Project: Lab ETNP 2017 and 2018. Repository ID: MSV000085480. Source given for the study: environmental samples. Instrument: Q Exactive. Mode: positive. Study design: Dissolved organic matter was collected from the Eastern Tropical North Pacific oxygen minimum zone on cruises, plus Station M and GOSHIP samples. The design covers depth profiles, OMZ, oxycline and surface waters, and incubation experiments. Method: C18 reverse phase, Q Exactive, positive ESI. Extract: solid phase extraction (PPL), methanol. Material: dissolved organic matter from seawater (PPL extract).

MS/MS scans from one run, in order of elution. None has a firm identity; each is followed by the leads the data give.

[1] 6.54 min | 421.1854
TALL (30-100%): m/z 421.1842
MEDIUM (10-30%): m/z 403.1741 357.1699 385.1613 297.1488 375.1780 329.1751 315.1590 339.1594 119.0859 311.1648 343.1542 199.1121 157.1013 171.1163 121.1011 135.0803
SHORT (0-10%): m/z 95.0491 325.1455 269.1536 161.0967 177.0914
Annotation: Likely formula C22H28O8 ([M+H]+, ion C22H29O8+). Estimated probability 0.88.
Peak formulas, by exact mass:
- 95.0491 = C6H7O+
- 119.0859 = C9H11+
- 121.1011 = C9H13+
- 135.0803 = C9H11O+
- 157.1013 = C12H13+
- 161.0967 = C11H13O+
- 171.1163 = C13H15+
- 177.0914 = C11H13O2+
- 199.1121 = C14H15O+
- 269.1536 = C18H21O2+
- 297.1488 = C19H21O3+
- 311.1648 = C20H23O3+
- 315.1590 = C19H23O4+
- 329.1751 = C20H25O4+ loss of C2H4O4
- 339.1594 = C21H23O4+ loss of CH6O4
- 343.1542 = C20H23O5+ loss of C2H6O3
- 357.1699 = C21H25O5+ loss of CH2O2 + H2O
- 421.1842 = precursor

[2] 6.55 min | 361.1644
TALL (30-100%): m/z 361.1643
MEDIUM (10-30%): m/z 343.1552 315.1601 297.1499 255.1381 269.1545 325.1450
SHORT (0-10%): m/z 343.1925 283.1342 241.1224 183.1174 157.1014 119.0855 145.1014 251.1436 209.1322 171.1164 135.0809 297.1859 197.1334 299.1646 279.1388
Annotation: Likely formula C20H24O6 ([M+H]+, ion C20H25O6+). Estimated probability 0.87.
Peak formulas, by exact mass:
- 119.0855 = C9H11+
- 135.0809 = C9H11O+
- 157.1014 = C12H13+
- 171.1164 = C13H15+
- 183.1174 = C14H15+
- 197.1334 = C15H17+
- 209.1322 = C16H17+
- 241.1224 = C16H17O2+
- 251.1436 = C18H19O+
- 255.1381 = C17H19O2+
- 269.1545 = C18H21O2+ loss of C2H4O4
- 279.1388 = C19H19O2+ loss of CH6O4
- 299.1646 = C19H23O3+ loss of CH2O3
- 315.1601 = C19H23O4+ loss of CH2O2
- 361.1643 = precursor

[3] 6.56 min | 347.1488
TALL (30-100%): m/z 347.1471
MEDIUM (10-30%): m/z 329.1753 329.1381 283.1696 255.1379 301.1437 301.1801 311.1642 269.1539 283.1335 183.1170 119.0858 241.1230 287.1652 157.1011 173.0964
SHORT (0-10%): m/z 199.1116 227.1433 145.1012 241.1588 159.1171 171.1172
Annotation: Likely formula C19H22O6 ([M+H]+, ion C19H23O6+). Estimated probability 0.92.
Peak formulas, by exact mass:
- 119.0858 = C9H11+
- 157.1011 = C12H13+
- 159.1171 = C12H15+
- 171.1172 = C13H15+
- 173.0964 = C12H13O+
- 183.1170 = C14H15+
- 199.1116 = C14H15O+
- 227.1433 = C16H19O+
- 241.1230 = C16H17O2+
- 241.1588 = C17H21O+
- 255.1379 = C17H19O2+ loss of C2H4O4
- 269.1539 = C18H21O2+ loss of CH2O4
- 283.1335 = C18H19O3+ loss of CH2O2 + H2O
- 301.1437 = C18H21O4+ loss of CH2O2
- 329.1381 = C19H21O5+ loss of H2O
- 347.1471 = precursor

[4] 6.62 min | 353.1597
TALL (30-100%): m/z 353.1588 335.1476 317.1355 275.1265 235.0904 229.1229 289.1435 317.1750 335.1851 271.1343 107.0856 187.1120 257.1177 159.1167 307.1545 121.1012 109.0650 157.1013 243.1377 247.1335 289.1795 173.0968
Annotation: Tentative composition C18H25O7+. Estimated probability 0.75.
Peak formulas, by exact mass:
- 107.0856 = C8H11+
- 109.0650 = C7H9O+
- 121.1012 = C9H13+
- 157.1013 = C12H13+
- 159.1167 = C12H15+
- 173.0968 = C12H13O+
- 187.1120 = C13H15O+
- 229.1229 = C15H17O2+
- 243.1377 = C16H19O2+
- 247.1335 = C15H19O3+
- 257.1177 = C16H17O3+ loss of C2H8O4
- 289.1435 = C17H21O4+ loss of CH2O2 + H2O
- 307.1545 = C17H23O5+ loss of CH2O2
- 353.1588 = precursor

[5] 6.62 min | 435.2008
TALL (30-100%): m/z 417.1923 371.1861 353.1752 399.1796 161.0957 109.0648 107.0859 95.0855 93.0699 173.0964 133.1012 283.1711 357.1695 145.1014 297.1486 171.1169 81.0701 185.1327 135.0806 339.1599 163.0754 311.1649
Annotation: Likely formula C23H30O8 ([M+H]+, ion C23H31O8+). Estimated probability 0.78.
Peak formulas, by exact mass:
- 81.0701 = C6H9+
- 93.0699 = C7H9+
- 95.0855 = C7H11+
- 107.0859 = C8H11+
- 109.0648 = C7H9O+
- 133.1012 = C10H13+
- 135.0806 = C9H11O+
- 161.0957 = C11H13O+
- 163.0754 = C10H11O2+
- 171.1169 = C13H15+
- 173.0964 = C12H13O+
- 185.1327 = C14H17+
- 297.1486 = C19H21O3+
- 311.1649 = C20H23O3+
- 339.1599 = C21H23O4+ loss of C2H8O4
- 353.1752 = C22H25O4+ loss of CH6O4
- 357.1695 = C21H25O5+ loss of C2H6O3
- 371.1861 = C22H27O5+ loss of CH2O2 + H2O
- 399.1796 = C23H27O6+ loss of 2 H2O

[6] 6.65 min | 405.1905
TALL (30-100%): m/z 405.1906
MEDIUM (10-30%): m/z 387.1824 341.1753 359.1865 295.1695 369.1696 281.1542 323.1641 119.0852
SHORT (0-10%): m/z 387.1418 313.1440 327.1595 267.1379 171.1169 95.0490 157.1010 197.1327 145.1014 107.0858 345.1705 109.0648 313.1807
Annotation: Likely formula C22H28O7 ([M+H]+, ion C22H29O7+). Estimated probability 0.82.
Peak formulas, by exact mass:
- 95.0490 = C6H7O+
- 107.0858 = C8H11+
- 109.0648 = C7H9O+
- 119.0852 = C9H11+
- 157.1010 = C12H13+
- 171.1169 = C13H15+
- 197.1327 = C15H17+
- 267.1379 = C18H19O2+
- 281.1542 = C19H21O2+
- 295.1695 = C20H23O2+
- 313.1440 = C19H21O4+ loss of C3H8O3
- 313.1807 = C20H25O3+ loss of C2H4O4
- 323.1641 = C21H23O3+ loss of CH6O4
- 327.1595 = C20H23O4+ loss of C2H6O3
- 341.1753 = C21H25O4+ loss of CH2O2 + H2O
- 345.1705 = C20H25O5+ loss of C2H4O2
- 359.1865 = C21H27O5+ loss of CH2O2
- 369.1696 = C22H25O5+ loss of 2 H2O
- 405.1906 = precursor

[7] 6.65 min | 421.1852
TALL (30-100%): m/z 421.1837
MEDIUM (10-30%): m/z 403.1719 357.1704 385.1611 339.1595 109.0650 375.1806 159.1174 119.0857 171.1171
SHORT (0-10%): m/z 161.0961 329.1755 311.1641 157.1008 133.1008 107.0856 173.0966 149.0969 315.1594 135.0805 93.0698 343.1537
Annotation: Likely formula C22H28O8 ([M+H]+, ion C22H29O8+). Estimated probability 0.84.
Structure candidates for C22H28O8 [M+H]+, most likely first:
- CC1CC12C(=O)C1=C(C(=O)C2O)C2(C)CCCC(C)(CC(=O)O)C2C(O)C1OC=O, p=10%
- other, p=90%
Peak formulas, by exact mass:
- 93.0698 = C7H9+
- 107.0856 = C8H11+
- 109.0650 = C7H9O+
- 119.0857 = C9H11+
- 133.1008 = C10H13+
- 135.0805 = C9H11O+
- 149.0969 = C10H13O+
- 157.1008 = C12H13+
- 159.1174 = C12H15+
- 161.0961 = C11H13O+
- 171.1171 = C13H15+
- 173.0966 = C12H13O+
- 311.1641 = C20H23O3+
- 315.1594 = C19H23O4+
- 329.1755 = C20H25O4+ loss of C2H4O4
- 339.1595 = C21H23O4+ loss of CH6O4
- 343.1537 = C20H23O5+ loss of C2H6O3
- 357.1704 = C21H25O5+ loss of CH2O2 + H2O
- 375.1806 = C21H27O6+ loss of CH2O2
- 421.1837 = precursor

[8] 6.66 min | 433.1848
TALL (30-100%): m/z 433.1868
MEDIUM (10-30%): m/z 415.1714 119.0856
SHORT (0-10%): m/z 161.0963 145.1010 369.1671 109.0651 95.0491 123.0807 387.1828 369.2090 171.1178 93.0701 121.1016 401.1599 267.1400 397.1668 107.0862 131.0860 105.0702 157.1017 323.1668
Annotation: Likely formula C23H28O8 ([M+H]+, ion C23H29O8+). This scan alone may not settle the call. Estimated probability 0.77.
Structure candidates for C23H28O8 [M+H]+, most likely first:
- CC1(C)OC(=O)C=CC2(C)C1CC(=O)C1(C)C2CCC2(C)C(C(=O)O)OC(=O)C3OC321, p=16%
- other, p=84%
Peak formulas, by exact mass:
- 93.0701 = C7H9+
- 95.0491 = C6H7O+
- 105.0702 = C8H9+
- 107.0862 = C8H11+
- 109.0651 = C7H9O+
- 119.0856 = C9H11+
- 121.1016 = C9H13+
- 123.0807 = C8H11O+
- 131.0860 = C10H11+
- 157.1017 = C12H13+
- 161.0963 = C11H13O+
- 171.1178 = C13H15+
- 401.1599 = C22H25O7+ loss of CH4O
- 433.1868 = precursor

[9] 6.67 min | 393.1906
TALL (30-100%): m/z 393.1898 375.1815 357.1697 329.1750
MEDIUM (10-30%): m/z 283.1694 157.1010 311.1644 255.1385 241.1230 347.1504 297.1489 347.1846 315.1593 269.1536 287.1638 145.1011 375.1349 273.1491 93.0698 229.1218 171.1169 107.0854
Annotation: Likely formula C21H28O7 ([M+H]+, ion C21H29O7+). Likely class: Prenol lipids. Estimated probability 0.88.
Peak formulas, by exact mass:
- 93.0698 = C7H9+
- 107.0854 = C8H11+
- 157.1010 = C12H13+
- 171.1169 = C13H15+
- 229.1218 = C15H17O2+
- 241.1230 = C16H17O2+
- 255.1385 = C17H19O2+
- 269.1536 = C18H21O2+
- 273.1491 = C17H21O3+
- 283.1694 = C19H23O2+
- 287.1638 = C18H23O3+
- 297.1489 = C19H21O3+ loss of C2H8O4
- 311.1644 = C20H23O3+ loss of CH6O4
- 315.1593 = C19H23O4+ loss of C2H6O3
- 329.1750 = C20H25O4+ loss of CH2O2 + H2O
- 347.1846 = C20H27O5+ loss of CH2O2
- 357.1697 = C21H25O5+ loss of 2 H2O
- 375.1815 = C21H27O6+ loss of H2O
- 393.1898 = precursor

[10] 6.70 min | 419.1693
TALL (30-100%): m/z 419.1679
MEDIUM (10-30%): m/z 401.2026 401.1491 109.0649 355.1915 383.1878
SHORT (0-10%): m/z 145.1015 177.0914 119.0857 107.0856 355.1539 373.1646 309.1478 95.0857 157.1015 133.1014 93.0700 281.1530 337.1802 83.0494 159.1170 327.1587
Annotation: Composition C22H27O8+; not identified further. This scan alone may not settle the call. Estimated probability 0.95.
Peak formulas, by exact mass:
- 83.0494 = C5H7O+
- 93.0700 = C7H9+
- 95.0857 = C7H11+
- 107.0856 = C8H11+
- 109.0649 = C7H9O+
- 119.0857 = C9H11+
- 133.1014 = C10H13+
- 157.1015 = C12H13+
- 159.1170 = C12H15+
- 177.0914 = C11H13O2+
- 281.1530 = C19H21O2+
- 309.1478 = C20H21O3+
- 327.1587 = C20H23O4+ loss of C2H4O4
- 355.1539 = C21H23O5+ loss of CH2O2 + H2O
- 373.1646 = C21H25O6+ loss of CH2O2
- 419.1679 = precursor

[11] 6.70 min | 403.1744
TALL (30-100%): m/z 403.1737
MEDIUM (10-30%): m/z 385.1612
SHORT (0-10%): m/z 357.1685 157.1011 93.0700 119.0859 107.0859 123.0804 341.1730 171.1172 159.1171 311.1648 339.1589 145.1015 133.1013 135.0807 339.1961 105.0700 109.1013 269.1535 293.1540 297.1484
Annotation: Tentative composition C22H27O7+. Estimated probability 0.67.
Peak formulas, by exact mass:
- 93.0700 = C7H9+
- 105.0700 = C8H9+
- 107.0859 = C8H11+
- 109.1013 = C8H13+
- 119.0859 = C9H11+
- 123.0804 = C8H11O+
- 133.1013 = C10H13+
- 135.0807 = C9H11O+
- 157.1011 = C12H13+
- 159.1171 = C12H15+
- 171.1172 = C13H15+
- 269.1535 = C18H21O2+
- 293.1540 = C20H21O2+
- 297.1484 = C19H21O3+
- 311.1648 = C20H23O3+ loss of C2H4O4
- 339.1589 = C21H23O4+ loss of CH2O2 + H2O
- 403.1737 = precursor

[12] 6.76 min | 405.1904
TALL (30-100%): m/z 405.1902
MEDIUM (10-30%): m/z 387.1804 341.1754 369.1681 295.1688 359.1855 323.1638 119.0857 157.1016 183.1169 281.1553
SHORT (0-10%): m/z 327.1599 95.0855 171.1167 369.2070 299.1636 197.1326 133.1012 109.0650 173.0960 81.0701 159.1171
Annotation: Likely formula C22H28O7 ([M+H]+, ion C22H29O7+). Estimated probability 0.85.
Peak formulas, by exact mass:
- 81.0701 = C6H9+
- 95.0855 = C7H11+
- 109.0650 = C7H9O+
- 119.0857 = C9H11+
- 133.1012 = C10H13+
- 157.1016 = C12H13+
- 159.1171 = C12H15+
- 171.1167 = C13H15+
- 173.0960 = C12H13O+
- 183.1169 = C14H15+
- 197.1326 = C15H17+
- 295.1688 = C20H23O2+
- 299.1636 = C19H23O3+
- 323.1638 = C21H23O3+ loss of CH6O4
- 327.1599 = C20H23O4+ loss of C2H6O3
- 341.1754 = C21H25O4+ loss of CH2O2 + H2O
- 359.1855 = C21H27O5+ loss of CH2O2
- 387.1804 = C22H27O6+ loss of H2O
- 405.1902 = precursor

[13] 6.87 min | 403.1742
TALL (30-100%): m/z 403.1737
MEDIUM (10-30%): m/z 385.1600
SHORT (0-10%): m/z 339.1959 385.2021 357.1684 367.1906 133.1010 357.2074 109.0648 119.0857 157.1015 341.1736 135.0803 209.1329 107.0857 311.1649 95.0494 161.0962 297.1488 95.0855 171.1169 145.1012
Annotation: Tentative composition C22H27O7+. Estimated probability 0.82.
Peak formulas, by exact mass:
- 95.0494 = C6H7O+
- 95.0855 = C7H11+
- 107.0857 = C8H11+
- 109.0648 = C7H9O+
- 119.0857 = C9H11+
- 133.1010 = C10H13+
- 135.0803 = C9H11O+
- 157.1015 = C12H13+
- 161.0962 = C11H13O+
- 171.1169 = C13H15+
- 209.1329 = C16H17+
- 297.1488 = C19H21O3+
- 311.1649 = C20H23O3+ loss of C2H4O4
- 403.1737 = precursor

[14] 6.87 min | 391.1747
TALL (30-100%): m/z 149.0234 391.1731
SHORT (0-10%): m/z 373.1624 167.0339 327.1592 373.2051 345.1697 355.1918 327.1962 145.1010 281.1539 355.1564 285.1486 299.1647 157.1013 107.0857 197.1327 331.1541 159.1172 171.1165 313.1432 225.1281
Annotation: Likely formula C21H26O7 ([M+H]+, ion C21H27O7+). Estimated probability 0.81.
Peak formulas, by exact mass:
- 107.0857 = C8H11+
- 149.0234 = C8H5O3+
- 157.1013 = C12H13+
- 159.1172 = C12H15+
- 167.0339 = C8H7O4+
- 171.1165 = C13H15+
- 197.1327 = C15H17+
- 225.1281 = C16H17O+
- 281.1539 = C19H21O2+
- 285.1486 = C18H21O3+
- 299.1647 = C19H23O3+ loss of C2H4O4
- 313.1432 = C19H21O4+ loss of C2H6O3
- 327.1592 = C20H23O4+ loss of CH2O2 + H2O
- 331.1541 = C19H23O5+ loss of C2H4O2
- 345.1697 = C20H25O5+ loss of CH2O2
- 391.1731 = precursor

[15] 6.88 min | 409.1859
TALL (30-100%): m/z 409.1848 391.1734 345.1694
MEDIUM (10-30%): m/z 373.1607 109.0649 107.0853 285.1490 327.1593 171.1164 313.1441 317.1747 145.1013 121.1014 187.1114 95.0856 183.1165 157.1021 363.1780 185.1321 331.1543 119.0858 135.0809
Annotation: Likely formula C21H28O8 ([M+H]+, ion C21H29O8+). Estimated probability 0.92.
Peak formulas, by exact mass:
- 95.0856 = C7H11+
- 107.0853 = C8H11+
- 109.0649 = C7H9O+
- 119.0858 = C9H11+
- 121.1014 = C9H13+
- 135.0809 = C9H11O+
- 157.1021 = C12H13+
- 171.1164 = C13H15+
- 183.1165 = C14H15+
- 185.1321 = C14H17+
- 187.1114 = C13H15O+
- 285.1490 = C18H21O3+
- 313.1441 = C19H21O4+ loss of C2H8O4
- 317.1747 = C19H25O4+ loss of C2H4O4
- 327.1593 = C20H23O4+ loss of CH6O4
- 331.1543 = C19H23O5+ loss of C2H6O3
- 345.1694 = C20H25O5+ loss of CH2O2 + H2O
- 409.1848 = precursor
